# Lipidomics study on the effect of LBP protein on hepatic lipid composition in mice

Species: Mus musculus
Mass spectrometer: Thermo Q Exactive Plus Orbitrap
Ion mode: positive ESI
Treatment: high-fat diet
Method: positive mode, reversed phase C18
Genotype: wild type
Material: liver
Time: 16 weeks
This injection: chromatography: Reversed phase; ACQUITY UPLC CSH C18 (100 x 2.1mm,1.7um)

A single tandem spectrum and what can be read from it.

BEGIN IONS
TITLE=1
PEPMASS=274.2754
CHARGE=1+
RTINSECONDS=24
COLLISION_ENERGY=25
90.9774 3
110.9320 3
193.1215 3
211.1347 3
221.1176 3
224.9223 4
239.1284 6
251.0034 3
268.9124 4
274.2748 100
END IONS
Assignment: Ion formula probably C16H36NO2+. A better scan would help confirm this.
